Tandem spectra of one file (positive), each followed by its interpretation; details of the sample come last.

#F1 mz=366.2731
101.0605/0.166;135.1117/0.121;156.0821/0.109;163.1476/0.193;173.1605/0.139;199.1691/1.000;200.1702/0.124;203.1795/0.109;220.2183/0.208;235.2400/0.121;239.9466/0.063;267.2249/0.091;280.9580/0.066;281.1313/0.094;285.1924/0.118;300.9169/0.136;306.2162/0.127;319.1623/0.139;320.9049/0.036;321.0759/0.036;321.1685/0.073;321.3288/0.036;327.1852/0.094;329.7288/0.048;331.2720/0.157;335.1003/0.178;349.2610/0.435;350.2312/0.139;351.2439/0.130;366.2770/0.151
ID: Low-mass fragments fit 135.1117 C5H15N2O2+, 101.0605 C5H9O2+. It comes off at 5.8 min.

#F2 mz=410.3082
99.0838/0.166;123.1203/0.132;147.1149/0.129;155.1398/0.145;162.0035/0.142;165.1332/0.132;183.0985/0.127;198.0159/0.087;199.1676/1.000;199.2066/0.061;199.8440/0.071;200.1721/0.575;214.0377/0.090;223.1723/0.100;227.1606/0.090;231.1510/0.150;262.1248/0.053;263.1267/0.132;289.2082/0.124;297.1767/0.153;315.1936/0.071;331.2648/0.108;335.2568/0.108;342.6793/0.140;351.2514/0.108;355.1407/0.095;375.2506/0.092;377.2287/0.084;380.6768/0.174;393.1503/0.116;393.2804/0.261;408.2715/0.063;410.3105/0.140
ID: Tentative composition C20H44NO7+. This scan alone may not settle the call. Some main peaks are unassigned, so the spectrum may be mixed. It comes off at 5.8 min.

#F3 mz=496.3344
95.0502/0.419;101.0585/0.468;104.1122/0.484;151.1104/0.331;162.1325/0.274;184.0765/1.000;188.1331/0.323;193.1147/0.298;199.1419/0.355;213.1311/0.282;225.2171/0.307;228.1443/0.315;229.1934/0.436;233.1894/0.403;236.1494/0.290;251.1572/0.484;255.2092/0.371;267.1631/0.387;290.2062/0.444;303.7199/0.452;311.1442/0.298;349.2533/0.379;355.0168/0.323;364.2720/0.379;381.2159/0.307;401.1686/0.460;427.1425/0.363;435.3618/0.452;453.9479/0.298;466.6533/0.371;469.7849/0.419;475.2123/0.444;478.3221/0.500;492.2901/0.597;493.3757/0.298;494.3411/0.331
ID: Mass differences fit H2O to 478.3221. Low-mass fragments fit 95.0502 C6H7O+. It comes off at 6.1 min.

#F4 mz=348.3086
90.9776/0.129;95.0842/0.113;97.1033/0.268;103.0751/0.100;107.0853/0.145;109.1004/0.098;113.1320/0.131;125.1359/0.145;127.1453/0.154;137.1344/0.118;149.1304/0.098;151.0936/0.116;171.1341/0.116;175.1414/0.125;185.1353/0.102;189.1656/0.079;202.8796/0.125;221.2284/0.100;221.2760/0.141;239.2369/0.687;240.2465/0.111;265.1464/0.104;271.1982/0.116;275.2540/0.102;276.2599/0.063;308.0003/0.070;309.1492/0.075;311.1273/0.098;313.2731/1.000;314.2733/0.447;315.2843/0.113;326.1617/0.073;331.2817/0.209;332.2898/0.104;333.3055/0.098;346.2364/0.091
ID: Fragment formulas: 331.2817 C19H39O4+, 313.2731 C19H37O3+, 239.2369 C16H31O+. Tentative composition C19H42NO4+. It comes off at 7.3 min.

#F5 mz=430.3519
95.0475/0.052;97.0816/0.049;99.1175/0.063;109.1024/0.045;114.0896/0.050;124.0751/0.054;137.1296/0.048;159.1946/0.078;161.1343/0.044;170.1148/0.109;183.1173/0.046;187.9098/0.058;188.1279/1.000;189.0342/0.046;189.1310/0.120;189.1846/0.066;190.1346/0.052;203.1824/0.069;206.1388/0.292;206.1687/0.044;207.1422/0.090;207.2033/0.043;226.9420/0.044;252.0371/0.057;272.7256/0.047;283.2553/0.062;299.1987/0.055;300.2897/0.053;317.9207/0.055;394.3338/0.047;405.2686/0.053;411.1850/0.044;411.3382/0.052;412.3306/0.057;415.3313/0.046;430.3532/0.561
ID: C24H48NO5+; most likely C24H47NO5 as [M+H]+. No structure assigned. Likely class: Fatty Acyls. This scan alone may not settle the call. It comes off at 7.5 min.

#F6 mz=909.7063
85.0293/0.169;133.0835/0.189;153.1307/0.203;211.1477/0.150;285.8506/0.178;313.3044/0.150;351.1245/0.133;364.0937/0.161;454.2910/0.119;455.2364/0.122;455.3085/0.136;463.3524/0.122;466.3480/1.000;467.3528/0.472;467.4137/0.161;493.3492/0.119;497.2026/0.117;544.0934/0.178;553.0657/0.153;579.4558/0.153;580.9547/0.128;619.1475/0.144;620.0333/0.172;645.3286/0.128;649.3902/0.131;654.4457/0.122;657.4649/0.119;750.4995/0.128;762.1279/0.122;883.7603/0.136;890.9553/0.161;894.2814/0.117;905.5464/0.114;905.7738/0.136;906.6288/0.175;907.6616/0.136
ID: C50H98N2NaO10+; most likely C25H49NO5 as [2M+Na]+. No structure assigned. Another ion of the same compound would help confirm this. It comes off at 7.8 min.

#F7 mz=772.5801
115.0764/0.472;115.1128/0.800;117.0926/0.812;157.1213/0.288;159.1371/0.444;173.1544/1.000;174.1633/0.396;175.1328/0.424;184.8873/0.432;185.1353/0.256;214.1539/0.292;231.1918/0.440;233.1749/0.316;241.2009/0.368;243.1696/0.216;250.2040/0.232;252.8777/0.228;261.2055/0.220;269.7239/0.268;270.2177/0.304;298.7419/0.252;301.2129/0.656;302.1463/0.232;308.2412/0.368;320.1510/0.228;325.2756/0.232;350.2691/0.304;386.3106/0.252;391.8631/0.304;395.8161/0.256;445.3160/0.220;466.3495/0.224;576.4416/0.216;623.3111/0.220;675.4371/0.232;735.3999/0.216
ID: Low-mass fragments fit 115.1128 C7H15O+, 115.0764 C6H11O2+. It comes off at 9.0 min.

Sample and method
Species: Homo sapiens
Mass spectrometer: maXis
Run details: material: skin swab, Face; treatment: common beauty products applied; method: C18 positive ESI, maXis Q-TOF; clinical group: healthy; time: week 5.5
Dataset: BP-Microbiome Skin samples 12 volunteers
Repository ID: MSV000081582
